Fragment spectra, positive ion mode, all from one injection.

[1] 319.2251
105.0735/55,
109.0645/97 C7H9O+,
123.0801/49 C8H11O+ (C12H20O2 lost),
123.1178/91 C9H15+ (C11H16O3 lost),
137.0600/999,
137.0963/54 C9H13O+ (C11H18O2 lost),
138.0645/94,
139.0655/56,
143.0859/53 C11H11+ (C9H20O3 lost),
151.1152/47,
165.0550/493 C9H9O3+ (C11H22 lost),
166.0577/92,
167.0685/40,
181.0505/56,
193.0506/74,
207.0641/41,
225.0918/55,
226.0945/43,
231.0998/44,
243.1051/60,
282.3146/44,
319.2269/236 precursor
Assignment: Best ion formula, uncertain: C20H31O3+. Estimated probability 0.76. RT 5.0 min.

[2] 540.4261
81.0700/29,
102.0909/132 C5H12NO+,
123.0427/28,
123.0831/23,
123.1166/190 C9H15+,
124.1210/22,
179.0689/22,
223.0975/22,
283.2639/376 C18H35O2+,
284.2672/74,
295.1535/21,
300.2892/27,
340.3215/999 C21H42NO2+,
341.3245/236,
342.3283/26,
366.3358/51 C23H44NO2+ (C8H14O4 lost),
540.4241/219 precursor
Assignment: Ion C31H58NO6+, likely [M+H]+ of C31H57NO6; structure open. Estimated probability 0.80. RT 5.3 min.
Ranked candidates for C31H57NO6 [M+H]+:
  23% CCCCCCCCCCCCCCCC(=O)OCCN1C(C)(C)CC(OC(=O)CCC(=O)O)CC1(C)C (in silico)
  77% none of these

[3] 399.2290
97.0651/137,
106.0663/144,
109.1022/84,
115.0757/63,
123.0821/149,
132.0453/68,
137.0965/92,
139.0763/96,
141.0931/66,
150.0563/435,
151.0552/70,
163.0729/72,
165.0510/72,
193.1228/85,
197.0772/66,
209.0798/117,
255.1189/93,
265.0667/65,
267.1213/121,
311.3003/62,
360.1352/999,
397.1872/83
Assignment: Best ion formula, uncertain: C23H31N2O4+. A better scan would help confirm this. Much of the strong signal is not assigned to this ion. RT 5.4 min.

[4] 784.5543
86.0965/241 C5H12N+,
123.0412/150,
137.0564/108,
184.1420/82,
209.0764/163,
223.0920/87 C7H15N2O6+,
237.1114/104,
253.1060/80,
255.1220/98,
255.1689/231,
295.1494/81,
300.1903/95,
340.2618/272,
341.2613/97 C22H33N2O+,
368.2557/999,
369.2574/237,
467.3212/731,
468.3265/204,
536.3480/210 C27H46N5O6+,
537.3478/84,
554.3512/214 C22H48N7O9+,
649.4317/120
Assignment: Tentatively CCCCCCCC(=O)NCC(=O)NC(C)C(=O)NC(CC(C)C)C(=O)NC(C)(CC)C(=O)NC(CO)C(=O)NC(C(=O)NC(CO)CC(C)C)C(C)CC or a related isomer (C39H73N7O9, [M+H]+). Class: Polypeptides. Estimated probability 0.52. RT 5.1 min.
Ranked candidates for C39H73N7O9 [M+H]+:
  26% CCCCCCCC(=O)NCC(=O)NC(C)C(=O)NC(CC(C)C)C(=O)NC(C)(CC)C(=O)NC(CO)C(=O)NC(C(=O)NC(CO)CC(C)C)C(C)CC
  74% none of these

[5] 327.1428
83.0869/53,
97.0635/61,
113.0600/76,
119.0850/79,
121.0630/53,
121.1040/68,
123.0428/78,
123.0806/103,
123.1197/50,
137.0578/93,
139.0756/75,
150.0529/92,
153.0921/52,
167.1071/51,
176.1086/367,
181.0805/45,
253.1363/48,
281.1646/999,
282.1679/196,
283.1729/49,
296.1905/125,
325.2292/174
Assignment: Best ion formula, uncertain: C14H24NaO7+. This spectrum alone may not be enough to confirm it. Much of the strong signal is not assigned to this ion. RT 5.2 min.

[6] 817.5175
100.1120/454 C6H14N+,
101.1149/42,
123.0402/52,
137.0562/43,
156.1008/78,
227.1777/129 C12H23N2O2+,
256.1666/999 C12H22N3O3+,
257.1693/110,
308.1955/62,
383.2643/251,
407.2666/118,
435.2594/347,
436.2654/81,
515.2620/45,
562.3597/386,
563.3105/54 C28H43N4O8+,
563.3656/165,
689.4603/48,
690.4219/332,
691.4211/145,
789.5262/43 C40H69N8O8+ (CO lost),
817.5189/555 precursor
Assignment: Best ion formula, uncertain: C41H69N8O9+. Estimated probability 0.66. RT 4.7 min.

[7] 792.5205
113.0599/6 C6H9O2+,
123.0430/15,
123.0821/6,
137.0559/7,
181.0837/7,
195.0624/6,
195.1001/6,
197.0791/6,
209.0793/10,
251.1283/7,
253.1085/7,
381.1867/7,
387.1971/7,
400.2091/6,
415.1961/8,
534.3292/11,
535.3108/6,
647.4166/12,
762.5026/9,
774.5020/9,
775.5065/7,
792.5213/999 precursor
Assignment: Tentatively CCCCCCCC(=O)NCC(=O)NC(C)C(=O)NC(CC(C)C)C(=O)NC(C)(C)C(=O)NC(CO)C(=O)NC(C(=O)NC(CO)CC(C)C)C(C)CC or a related isomer (C38H71N7O9, [M+Na]+). Another ion of the same compound would help confirm this. Estimated probability 0.52. RT 5.0 min.

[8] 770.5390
86.0969/298 C5H12N+,
118.1220/57 C6H16NO+,
157.1345/39,
231.2088/56 C12H27N2O2+,
255.1711/185 C13H23N2O3+,
256.1747/40,
268.1665/130 C13H22N3O3+,
286.1767/43,
300.2300/46 C15H30N3O3+,
340.2603/437 C18H34N3O3+,
341.2641/87,
368.2558/999,
369.2577/200,
453.3085/729,
454.3115/188,
522.3293/412,
523.3331/131,
540.3395/170,
541.3466/51 C28H49N2O8+,
635.4143/145,
636.4167/63,
752.5302/71 C38H70N7O8+ (H2O lost)
Assignment: Tentatively CCCCCCCC(=O)NCC(=O)NC(C)C(=O)NC(CC(C)C)C(=O)NC(C)(C)C(=O)NC(CO)C(=O)NC(C(=O)NC(CO)CC(C)C)C(C)CC or a related isomer (C38H71N7O9, [M+H]+). Estimated probability 0.52. RT 5.0 min.
Ranked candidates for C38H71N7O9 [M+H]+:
  23% CCCCCCCC(=O)NCC(=O)NC(C)C(=O)NC(CC(C)C)C(=O)NC(C)(C)C(=O)NC(CO)C(=O)NC(C(=O)NC(CO)CC(C)C)C(C)CC
  77% none of these

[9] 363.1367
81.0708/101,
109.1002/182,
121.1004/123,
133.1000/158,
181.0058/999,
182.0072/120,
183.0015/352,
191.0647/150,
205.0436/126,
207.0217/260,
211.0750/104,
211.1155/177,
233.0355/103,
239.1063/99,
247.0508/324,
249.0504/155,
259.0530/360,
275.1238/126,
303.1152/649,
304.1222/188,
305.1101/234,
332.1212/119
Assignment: Losses from the precursor: C2H4O2 to 303.1152. Low-mass fragments fit 81.0708 C6H9+. No confident formula. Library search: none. RT 5.4 min.

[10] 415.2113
79.0552/50 C6H7+,
93.0694/73 C7H9+,
107.0846/141 C8H11+,
109.0637/109 C7H9O+,
113.0592/91 C6H9O2+,
119.0851/999 C9H11+,
120.0891/71,
121.0669/64,
123.0424/65,
123.0813/88 C8H11O+,
125.0602/86 C7H9O2+,
133.0674/97,
135.0825/177,
137.0982/86,
181.0836/65,
191.1438/48 C13H19O+,
193.0463/53,
205.0824/48,
209.0784/138,
251.0800/48,
255.1190/85,
413.2820/74
Assignment: Best ion formula, uncertain: C24H31O6+. Estimated probability 0.89. RT 4.6 min.
Ranked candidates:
  30% COCC(Cc1ccc(OC)c(OC)c1)C(COC)Cc1cc(OC)c2c(c1)OCO2 as [M+H-H2O]+
  7% CCc1ccc(C2OC3COC(c4ccc(CC)cc4)OC3C(C(O)CO)O2)cc1 as [M+H]+
  4% Dimethyldibenzylidene sorbitol, Cc1ccc(C2OC3COC(c4ccc(C)c(C)c4)OC3C(C(O)CO)O2)cc1C as [M+H]+
  59% none of these

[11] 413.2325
97.0644/42 C6H9O+,
119.0857/28,
123.0414/36,
123.0802/56 C8H11O+,
137.0975/21,
163.0389/999 C9H7O3+,
164.0419/66,
165.0535/31,
189.1615/32,
191.1797/52 C14H23+,
192.1860/26,
209.0820/36,
223.0938/29,
353.2135/112 C23H29O3+ (C2H4O2 lost),
354.2129/47,
413.2322/132 precursor
Assignment: Tentatively Stachybotrysin B, CC(=O)OC1CCC2(C)C(CCC(C)C23Cc2c(O)cc(CO)c(C=O)c2O3)C1(C)C or a related isomer (C25H34O6, [M+H-H2O]+). Estimated probability 0.59. RT 4.8 min.
Ranked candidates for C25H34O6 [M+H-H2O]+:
  6% Stachybotrysin B, CC(=O)OC1CCC2(C)C(CCC(C)C23Cc2c(O)cc(CO)c(C=O)c2O3)C1(C)C
  5% Myrothecisin C, CC(=O)OC1CC=C2C(CCC(C)C2(C)Cc2c(O)cc(CO)c(C=O)c2O)C1(C)C
  89% none of these

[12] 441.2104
107.0860/437 C8H11+,
109.0680/398,
121.0638/496,
123.0428/999,
123.0783/593 C6H12NaO+,
137.0547/659,
151.0782/425,
163.0732/539 C8H12NaO2+,
165.0540/765 C9H9O3+,
177.0894/819 C9H14NaO2+,
179.0663/503,
179.1104/796,
181.0822/566,
193.0866/535 C11H13O3+,
195.0987/757,
209.0790/429,
223.0975/823 C12H15O4+,
237.1116/488,
253.1038/687 C11H18NaO5+ (C9H16O4 lost),
255.1226/937,
295.1496/460,
439.2291/496
Assignment: Ion C20H34NaO9+, likely [M+Na]+ of C20H34O9; structure open. A better scan would help confirm this. Estimated probability 0.73. RT 5.4 min.

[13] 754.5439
86.0973/202 C5H12N+,
123.0412/291,
137.0591/169,
179.1073/99 C11H15O2+,
181.0831/170,
195.1003/177,
197.0779/101,
207.1051/119,
209.0798/196,
223.0946/190,
253.1071/101,
255.1122/157,
255.1701/124 C13H23N2O3+,
267.1181/134,
340.2622/268,
341.1630/110,
368.2555/678,
369.1904/152,
409.1893/134,
453.3076/999,
454.3100/187,
524.3443/422
Assignment: Best ion formula, uncertain: C38H72N7O8+. Estimated probability 0.64. RT 5.2 min.
Ranked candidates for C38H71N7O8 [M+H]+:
  21% CCCCCCCC(=O)NCC(=O)NC(C)C(=O)NC(CC(C)C)C(=O)NC(C)(C)C(=O)NC(C)C(=O)NC(C(=O)NC(CO)CC(C)C)C(C)CC
  14% CCCCCCCC(=O)NCC(=O)NC(C)C(=O)NC(CC(C)C)C(=O)NC(C)(C)C(=O)NC(C)C(=O)NC(CC(C)C)C(=O)NC(CO)CC(C)C
  4% CCCCCCCC(=O)NCC(=O)NC(C)C(=O)NC(C(=O)NC(C)(CC)C(=O)NC(C)C(=O)NC(CC(C)C)C(=O)NC(CO)CC(C)C)C(C)C
  61% none of these

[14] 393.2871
209.1284/48 C11H17N2O2+ (C10H20N2O lost),
275.1771/33,
292.2013/87 C16H26N3O2+ (C5H11NO lost),
293.1862/59 C16H25N2O3+ (C5H12N2 lost),
302.1859/126,
303.1900/25,
358.2505/21,
376.2599/999 C21H34N3O3+ (NH3 lost),
377.2635/265,
378.2655/36
Assignment: Tentatively CC(C)(C)C(=O)Nc1cc(NC(=O)C(C)(C)C)cc(NC(=O)C(C)(C)C)c1 (C21H33N3O3, [M+NH4]+). Estimated probability 0.67. RT 4.4 min.
Ranked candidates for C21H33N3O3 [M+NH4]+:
  67% CC(C)(C)C(=O)Nc1cc(NC(=O)C(C)(C)C)cc(NC(=O)C(C)(C)C)c1
  5% N-[3,5-bis(2-methylbutanoylamino)phenyl]-2-methylbutanamide, CCC(C)C(=O)Nc1cc(NC(=O)C(C)CC)cc(NC(=O)C(C)CC)c1
  28% none of these

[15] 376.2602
125.0708/35 C6H9N2O+,
126.0547/23 C6H8NO2+,
191.1199/14 C11H15N2O+ (C10H19NO2 lost),
208.1448/52 C11H18N3O+ (C10H16O2 lost),
209.1289/200 C11H17N2O2+ (C10H17NO lost),
210.1308/22,
218.1290/84 C12H16N3O+ (C9H18O2 lost),
219.1131/26 C12H15N2O2+ (C9H19NO lost),
274.1924/18 C16H24N3O+ (C5H10O2 lost),
275.1760/113 C16H23N2O2+ (piece *c1cc(NC(=O)C(C)(C)C)cc(NC(=O)C(C)(C)C)c1),
276.1792/22,
292.2025/314 C16H26N3O2+ (piece *Nc1cc(NC(=O)C(C)(C)C)cc(NC(=O)C(C)(C)C)c1),
293.1878/166 C16H25N2O3+ (C5H9N lost),
294.1902/29,
302.1872/334 C17H24N3O2+ (C4H10O lost),
303.1900/72,
343.2250/10,
358.2497/31 C21H32N3O2+ (H2O lost),
359.2524/10,
376.2600/999 precursor
Assignment: Likely CC(C)(C)C(=O)Nc1cc(NC(=O)C(C)(C)C)cc(NC(=O)C(C)(C)C)c1 (C21H33N3O3, [M+H]+). Estimated probability 0.71. RT 4.4 min.
Ranked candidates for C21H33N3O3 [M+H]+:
  71% CC(C)(C)C(=O)Nc1cc(NC(=O)C(C)(C)C)cc(NC(=O)C(C)(C)C)c1
  29% none of these

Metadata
Instrument: impact HD
Preparation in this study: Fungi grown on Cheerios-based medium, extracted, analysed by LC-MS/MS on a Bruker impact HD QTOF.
Medium: Cheerios-based medium
Run type: medium control
Method: LC-MS/MS, Bruker impact HD
Study: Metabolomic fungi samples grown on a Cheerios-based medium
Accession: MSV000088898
